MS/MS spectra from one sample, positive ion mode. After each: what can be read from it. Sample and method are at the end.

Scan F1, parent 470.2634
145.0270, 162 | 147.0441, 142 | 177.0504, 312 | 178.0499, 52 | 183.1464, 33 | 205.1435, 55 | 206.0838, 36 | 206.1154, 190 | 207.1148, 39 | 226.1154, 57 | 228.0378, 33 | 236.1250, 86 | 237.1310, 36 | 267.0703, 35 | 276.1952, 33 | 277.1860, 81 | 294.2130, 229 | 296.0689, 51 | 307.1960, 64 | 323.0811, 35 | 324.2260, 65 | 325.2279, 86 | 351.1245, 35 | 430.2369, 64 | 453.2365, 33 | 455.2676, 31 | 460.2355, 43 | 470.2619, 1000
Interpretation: Neutral losses: NH3 to 453.2365. Best ion formula, uncertain: C26H36N3O5+. Estimated probability 0.55. Observed at 2.6 min.

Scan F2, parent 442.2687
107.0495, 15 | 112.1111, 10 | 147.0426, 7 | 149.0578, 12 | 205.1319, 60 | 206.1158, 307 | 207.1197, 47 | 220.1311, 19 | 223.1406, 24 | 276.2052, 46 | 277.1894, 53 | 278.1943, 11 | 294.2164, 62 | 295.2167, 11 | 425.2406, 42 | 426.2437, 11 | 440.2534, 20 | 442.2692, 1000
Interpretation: Neutral losses: NH3 to 425.2406. Ion C25H36N3O4+, likely [M+H]+ of C25H35N3O4; structure open. Estimated probability 0.88. Observed at 2.6 min.
Possible structures for C25H35N3O4 [M+H]+ (probability): NCCCCN(CCCNC(=O)CCc1ccc(O)cc1)C(=O)CCc1ccc(O)cc1 (in silico) (0.11) | O=C(CCc1ccc(O)cc1)NCCCCNCCCNC(=O)CCc1ccc(O)cc1 (in silico) (0.05) | other (0.84)

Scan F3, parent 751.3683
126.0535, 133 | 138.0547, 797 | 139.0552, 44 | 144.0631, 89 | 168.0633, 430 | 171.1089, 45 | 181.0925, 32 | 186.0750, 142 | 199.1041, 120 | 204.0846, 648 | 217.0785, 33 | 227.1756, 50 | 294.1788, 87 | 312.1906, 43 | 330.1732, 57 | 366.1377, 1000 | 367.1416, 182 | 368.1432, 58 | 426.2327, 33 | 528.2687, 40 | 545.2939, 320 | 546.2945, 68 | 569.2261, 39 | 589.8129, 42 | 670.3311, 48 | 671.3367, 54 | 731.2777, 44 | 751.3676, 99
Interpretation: Formula: undetermined. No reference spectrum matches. Observed at 2.6 min.

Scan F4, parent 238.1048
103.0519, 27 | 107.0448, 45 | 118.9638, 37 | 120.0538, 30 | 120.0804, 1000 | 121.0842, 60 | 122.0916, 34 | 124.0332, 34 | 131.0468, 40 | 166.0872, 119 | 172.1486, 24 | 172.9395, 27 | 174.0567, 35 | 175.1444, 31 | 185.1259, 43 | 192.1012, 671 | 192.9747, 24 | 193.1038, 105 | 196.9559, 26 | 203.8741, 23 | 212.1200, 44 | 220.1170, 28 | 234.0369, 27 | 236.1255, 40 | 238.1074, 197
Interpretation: Neutral losses: CH2O2 to 192.1012. Ion C12H16NO4+, likely [M+H]+ of C12H15NO4; structure open. Class: Carboxylic acids and derivatives. A better scan would help confirm this. Estimated probability 0.92. Observed at 2.6 min.
Possible structures for C12H15NO4 [M+H]+ (probability): N-lactoyl-phenylalanine, CC(O)C(=O)NC(Cc1ccccc1)C(=O)O (0.28) | other (0.72)

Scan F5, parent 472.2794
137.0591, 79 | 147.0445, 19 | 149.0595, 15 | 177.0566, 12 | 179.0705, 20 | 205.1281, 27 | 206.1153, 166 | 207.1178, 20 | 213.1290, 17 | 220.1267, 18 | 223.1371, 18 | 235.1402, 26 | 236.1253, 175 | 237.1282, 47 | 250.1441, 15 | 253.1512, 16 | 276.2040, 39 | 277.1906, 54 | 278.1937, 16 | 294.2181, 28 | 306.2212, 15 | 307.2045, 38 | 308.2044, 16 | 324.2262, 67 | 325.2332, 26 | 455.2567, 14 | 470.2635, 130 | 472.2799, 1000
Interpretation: Fragments: 325.2332 C19H33O4+, 324.2262 C17H30N3O3+, 307.2045 C22H27O+, 277.1906 C16H25N2O2+, 276.2040 C16H26N3O+, 137.0591 C8H9O2+. Best ion formula, uncertain: C26H38N3O5+. Estimated probability 0.64. Observed at 2.6 min.
Possible structures for C26H37N3O5 [M+H]+ (probability): COc1cc(CCC(=O)NCCCN(CCCCN)C(=O)CCc2ccc(O)cc2)ccc1O (in silico) (0.07) | COc1cc(CCC(=O)NCCCCNCCCNC(=O)CCc2ccc(O)cc2)ccc1O (in silico) (0.03) | other (0.90)

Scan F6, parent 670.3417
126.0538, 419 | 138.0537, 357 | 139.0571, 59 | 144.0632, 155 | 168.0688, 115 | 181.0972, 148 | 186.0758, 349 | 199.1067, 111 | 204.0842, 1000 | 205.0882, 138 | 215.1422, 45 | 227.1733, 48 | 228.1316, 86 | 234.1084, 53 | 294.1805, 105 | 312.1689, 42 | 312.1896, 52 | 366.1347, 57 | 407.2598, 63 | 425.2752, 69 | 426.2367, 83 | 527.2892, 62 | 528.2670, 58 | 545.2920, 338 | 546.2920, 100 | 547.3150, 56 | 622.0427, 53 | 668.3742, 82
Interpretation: Formula: undetermined. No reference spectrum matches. Observed at 2.6 min.

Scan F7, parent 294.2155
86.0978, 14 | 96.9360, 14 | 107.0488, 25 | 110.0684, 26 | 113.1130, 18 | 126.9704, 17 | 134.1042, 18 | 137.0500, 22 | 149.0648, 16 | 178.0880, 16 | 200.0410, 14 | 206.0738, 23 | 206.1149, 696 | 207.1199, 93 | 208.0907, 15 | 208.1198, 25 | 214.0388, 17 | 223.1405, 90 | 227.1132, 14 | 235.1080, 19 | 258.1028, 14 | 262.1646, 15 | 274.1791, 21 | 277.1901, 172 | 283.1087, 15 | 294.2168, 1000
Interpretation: Neutral losses: NH3 to 277.1901. Ion C16H28N3O2+, likely [M+H]+ of C16H27N3O2; structure open. A better scan would help confirm this. Estimated probability 0.72. Observed at 2.7 min.

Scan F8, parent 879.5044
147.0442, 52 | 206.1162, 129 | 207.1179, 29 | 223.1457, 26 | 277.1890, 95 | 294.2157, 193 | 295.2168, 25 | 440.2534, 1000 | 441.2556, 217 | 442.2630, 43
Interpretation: Ion C50H67N6O8+, likely [2M+H]+ of C25H33N3O4; structure open. Another ion of the same compound would help confirm this. Estimated probability 0.73. Observed at 2.7 min.

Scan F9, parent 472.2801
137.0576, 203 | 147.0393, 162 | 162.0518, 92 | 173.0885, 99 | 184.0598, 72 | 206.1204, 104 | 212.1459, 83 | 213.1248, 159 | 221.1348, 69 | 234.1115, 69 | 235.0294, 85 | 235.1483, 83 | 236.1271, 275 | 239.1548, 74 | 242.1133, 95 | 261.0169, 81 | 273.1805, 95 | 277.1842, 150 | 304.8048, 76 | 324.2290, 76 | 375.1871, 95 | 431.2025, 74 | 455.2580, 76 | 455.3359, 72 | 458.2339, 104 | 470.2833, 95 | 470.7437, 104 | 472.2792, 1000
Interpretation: Neutral losses: NH3 to 455.2580. Ion C26H38N3O5+, likely [M+H]+ of C26H37N3O5; structure open. Class: Phenols. A better scan would help confirm this. Estimated probability 0.88. Observed at 2.7 min.

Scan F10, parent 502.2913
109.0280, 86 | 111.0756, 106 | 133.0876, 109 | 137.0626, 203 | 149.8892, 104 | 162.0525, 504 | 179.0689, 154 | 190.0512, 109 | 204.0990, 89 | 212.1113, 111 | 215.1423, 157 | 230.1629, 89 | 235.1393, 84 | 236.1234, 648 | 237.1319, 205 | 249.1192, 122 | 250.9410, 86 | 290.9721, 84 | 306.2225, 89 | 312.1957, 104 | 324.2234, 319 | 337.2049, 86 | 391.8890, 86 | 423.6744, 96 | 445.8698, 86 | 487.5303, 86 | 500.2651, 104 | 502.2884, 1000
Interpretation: Best ion formula, uncertain: C27H40N3O6+. A better scan would help confirm this. Estimated probability 0.78. Observed at 2.7 min.

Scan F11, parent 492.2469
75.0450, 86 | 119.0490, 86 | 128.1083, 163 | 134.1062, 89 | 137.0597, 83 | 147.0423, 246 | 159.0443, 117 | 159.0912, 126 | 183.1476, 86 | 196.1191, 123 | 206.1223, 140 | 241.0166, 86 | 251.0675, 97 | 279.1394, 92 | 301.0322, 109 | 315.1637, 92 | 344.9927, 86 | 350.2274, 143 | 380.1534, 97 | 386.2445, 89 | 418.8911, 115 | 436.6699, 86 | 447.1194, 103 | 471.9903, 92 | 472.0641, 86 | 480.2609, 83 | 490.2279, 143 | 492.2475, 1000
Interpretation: Best ion formula, uncertain: C26H35N3NaO5+. Another ion of the same compound would help confirm this. Estimated probability 0.74. Observed at 2.8 min.

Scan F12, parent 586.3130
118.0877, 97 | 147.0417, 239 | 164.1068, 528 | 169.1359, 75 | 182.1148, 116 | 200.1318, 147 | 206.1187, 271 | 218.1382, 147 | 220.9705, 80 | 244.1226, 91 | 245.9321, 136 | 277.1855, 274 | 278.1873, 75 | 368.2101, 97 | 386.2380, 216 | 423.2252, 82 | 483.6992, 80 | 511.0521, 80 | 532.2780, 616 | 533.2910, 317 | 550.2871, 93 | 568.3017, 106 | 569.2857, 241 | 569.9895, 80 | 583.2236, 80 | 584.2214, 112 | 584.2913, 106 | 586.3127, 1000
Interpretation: Neutral losses: NH3 to 569.2857, H2O to 568.3017, 3 H2O to 532.2780. Fragments with one fitting formula: 118.0877 C5H12NO2+. Formula candidates: C28H48N3O8S+, score 0.36; C31H44N3O8+, score 0.15. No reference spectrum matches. Observed at 2.8 min.

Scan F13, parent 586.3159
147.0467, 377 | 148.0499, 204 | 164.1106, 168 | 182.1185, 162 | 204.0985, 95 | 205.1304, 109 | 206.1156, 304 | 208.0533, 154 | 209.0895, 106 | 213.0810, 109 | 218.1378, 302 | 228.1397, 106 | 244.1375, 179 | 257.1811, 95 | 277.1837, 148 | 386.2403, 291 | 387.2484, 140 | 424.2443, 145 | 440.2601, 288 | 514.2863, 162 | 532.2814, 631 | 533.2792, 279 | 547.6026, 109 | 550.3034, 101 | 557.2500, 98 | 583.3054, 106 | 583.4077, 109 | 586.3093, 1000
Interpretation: Neutral losses: 3 H2O to 532.2814, C6H10O4 to 440.2601. Formula: undetermined. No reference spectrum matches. Observed at 2.8 min.

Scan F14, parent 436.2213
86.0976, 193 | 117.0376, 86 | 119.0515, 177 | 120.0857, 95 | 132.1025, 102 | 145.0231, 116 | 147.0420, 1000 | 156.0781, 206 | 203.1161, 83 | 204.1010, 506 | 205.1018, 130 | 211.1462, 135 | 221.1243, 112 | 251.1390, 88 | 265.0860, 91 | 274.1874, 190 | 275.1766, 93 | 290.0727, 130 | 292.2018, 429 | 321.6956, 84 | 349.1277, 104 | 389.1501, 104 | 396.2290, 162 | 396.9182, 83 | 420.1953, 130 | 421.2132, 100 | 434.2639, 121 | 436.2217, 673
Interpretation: Best ion formula, uncertain: C25H30N3O4+. Estimated probability 0.83. Observed at 2.8 min.

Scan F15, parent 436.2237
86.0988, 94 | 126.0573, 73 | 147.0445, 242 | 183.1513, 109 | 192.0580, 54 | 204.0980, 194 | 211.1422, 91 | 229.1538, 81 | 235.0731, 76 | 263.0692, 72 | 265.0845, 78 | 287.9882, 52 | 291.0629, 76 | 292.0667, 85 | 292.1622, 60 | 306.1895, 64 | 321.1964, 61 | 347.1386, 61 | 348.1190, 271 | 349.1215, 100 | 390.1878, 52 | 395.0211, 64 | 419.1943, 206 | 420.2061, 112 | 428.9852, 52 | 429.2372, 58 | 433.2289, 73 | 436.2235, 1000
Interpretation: Composition C25H30N3O4+; not identified further. A better scan would help confirm this. Estimated probability 0.91. Observed at 2.8 min.

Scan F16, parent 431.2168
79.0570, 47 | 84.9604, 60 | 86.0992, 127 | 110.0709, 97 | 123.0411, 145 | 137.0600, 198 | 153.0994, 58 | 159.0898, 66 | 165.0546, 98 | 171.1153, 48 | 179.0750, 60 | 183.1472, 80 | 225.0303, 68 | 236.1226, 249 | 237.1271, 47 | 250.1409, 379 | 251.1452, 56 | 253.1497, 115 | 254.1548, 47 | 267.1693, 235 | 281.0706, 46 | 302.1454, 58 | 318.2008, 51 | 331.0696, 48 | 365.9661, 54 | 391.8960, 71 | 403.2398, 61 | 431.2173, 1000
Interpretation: Best ion formula, uncertain: C23H31N2O6+. A better scan would help confirm this. Estimated probability 0.77. Observed at 2.9 min.

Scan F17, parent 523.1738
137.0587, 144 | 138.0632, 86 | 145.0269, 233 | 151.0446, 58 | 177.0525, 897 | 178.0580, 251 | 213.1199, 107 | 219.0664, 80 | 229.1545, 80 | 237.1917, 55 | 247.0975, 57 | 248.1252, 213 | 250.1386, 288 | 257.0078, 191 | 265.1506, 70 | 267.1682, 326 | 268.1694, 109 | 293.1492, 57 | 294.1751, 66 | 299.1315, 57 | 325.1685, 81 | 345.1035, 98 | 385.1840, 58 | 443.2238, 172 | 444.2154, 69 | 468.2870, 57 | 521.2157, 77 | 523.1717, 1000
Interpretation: Ion C24H31N2O9S+, likely [M+H]+ of C24H30N2O9S; structure open. Class: Cinnamic acids and derivatives. A better scan would help confirm this. Estimated probability 0.91. Observed at 2.9 min.
Possible structures for C24H30N2O9S [M+H]+ (probability): COc1cc(CCC(=O)NCCCCNC(=O)C=Cc2ccc(OS(=O)(=O)O)c(OC)c2)ccc1O (in silico) (0.17) | other (0.83)

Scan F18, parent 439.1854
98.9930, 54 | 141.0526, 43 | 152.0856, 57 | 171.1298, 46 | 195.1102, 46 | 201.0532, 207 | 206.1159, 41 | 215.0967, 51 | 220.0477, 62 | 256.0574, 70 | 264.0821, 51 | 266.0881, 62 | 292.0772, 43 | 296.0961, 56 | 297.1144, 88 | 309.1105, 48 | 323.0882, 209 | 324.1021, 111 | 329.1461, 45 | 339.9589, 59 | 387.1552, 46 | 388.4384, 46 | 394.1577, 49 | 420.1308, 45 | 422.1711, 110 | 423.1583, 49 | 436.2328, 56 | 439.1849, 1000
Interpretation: Best ion formula, uncertain: C24H27N2O6+. A better scan would help confirm this. Estimated probability 0.69. Observed at 2.9 min.

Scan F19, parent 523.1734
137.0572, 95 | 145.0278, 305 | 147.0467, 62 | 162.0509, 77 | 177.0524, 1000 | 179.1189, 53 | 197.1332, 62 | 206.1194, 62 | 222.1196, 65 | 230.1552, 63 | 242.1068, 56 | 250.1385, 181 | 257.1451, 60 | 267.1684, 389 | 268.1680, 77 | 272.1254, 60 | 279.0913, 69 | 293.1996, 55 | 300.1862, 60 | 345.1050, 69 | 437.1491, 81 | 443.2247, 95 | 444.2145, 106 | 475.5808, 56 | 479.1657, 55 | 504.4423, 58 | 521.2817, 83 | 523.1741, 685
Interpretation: Ion C24H31N2O9S+, likely [M+H]+ of C24H30N2O9S; structure open. Class: Cinnamic acids and derivatives. A better scan would help confirm this. Estimated probability 0.91. Observed at 2.9 min.
Possible structures for C24H30N2O9S [M+H]+ (probability): COc1cc(CCC(=O)NCCCCNC(=O)C=Cc2ccc(OS(=O)(=O)O)c(OC)c2)ccc1O (in silico) (0.17) | other (0.83)

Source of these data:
Organism: Homo sapiens
MS platform: impact
Preparation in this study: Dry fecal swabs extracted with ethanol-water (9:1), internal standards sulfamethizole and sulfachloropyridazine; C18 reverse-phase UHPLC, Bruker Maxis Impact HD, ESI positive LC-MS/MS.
Time: day 12
Material: feces
Clinical group: healthy
Method: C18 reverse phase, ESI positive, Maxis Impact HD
Extract: ethanol-water (9:1)
Project: Malawi Legume Study
